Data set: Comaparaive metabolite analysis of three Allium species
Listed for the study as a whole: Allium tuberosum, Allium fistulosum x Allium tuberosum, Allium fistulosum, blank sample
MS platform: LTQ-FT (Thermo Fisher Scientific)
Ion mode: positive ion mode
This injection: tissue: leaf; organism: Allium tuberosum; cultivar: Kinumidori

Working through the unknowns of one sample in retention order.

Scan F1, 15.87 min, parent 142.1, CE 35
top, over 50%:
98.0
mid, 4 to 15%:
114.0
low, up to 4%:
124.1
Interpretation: Best ion formula, uncertain: C6H12N3O+. A better scan would help confirm this.

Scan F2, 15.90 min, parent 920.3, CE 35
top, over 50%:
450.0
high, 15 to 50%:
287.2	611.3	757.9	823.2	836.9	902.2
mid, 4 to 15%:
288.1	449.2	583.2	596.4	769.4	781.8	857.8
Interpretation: Best ion formula, uncertain: C39H51O25+. The selected precursor is its M+1 isotope peak.

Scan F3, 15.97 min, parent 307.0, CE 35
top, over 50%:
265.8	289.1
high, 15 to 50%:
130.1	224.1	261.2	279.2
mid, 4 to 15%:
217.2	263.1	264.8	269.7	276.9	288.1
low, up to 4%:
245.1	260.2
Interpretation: Reads as inorganic or metal-containing ion. A better scan would help confirm this.

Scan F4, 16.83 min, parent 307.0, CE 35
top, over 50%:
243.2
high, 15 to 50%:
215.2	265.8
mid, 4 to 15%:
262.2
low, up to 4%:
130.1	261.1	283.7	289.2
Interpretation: Reads as inorganic or metal-containing ion. A better scan would help confirm this.

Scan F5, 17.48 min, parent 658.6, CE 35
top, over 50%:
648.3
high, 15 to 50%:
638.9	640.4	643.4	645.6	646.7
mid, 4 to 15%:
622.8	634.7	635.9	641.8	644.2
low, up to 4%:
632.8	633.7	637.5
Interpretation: Reads as inorganic or metal-containing ion. The spectrum may be mixed.

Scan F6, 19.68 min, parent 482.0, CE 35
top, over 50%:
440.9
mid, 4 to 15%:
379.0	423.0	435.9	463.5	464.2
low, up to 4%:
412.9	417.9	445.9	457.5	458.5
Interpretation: Reads as inorganic or metal-containing ion.

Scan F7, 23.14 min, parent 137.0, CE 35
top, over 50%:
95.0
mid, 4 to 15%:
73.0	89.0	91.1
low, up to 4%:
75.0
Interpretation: Best ion formula, uncertain: C4H9OS2+. A better scan would help confirm this.

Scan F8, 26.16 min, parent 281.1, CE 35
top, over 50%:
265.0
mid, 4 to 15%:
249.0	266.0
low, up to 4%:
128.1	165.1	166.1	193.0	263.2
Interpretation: Best ion formula, uncertain: C17H17N2S+. A better scan would help confirm this.
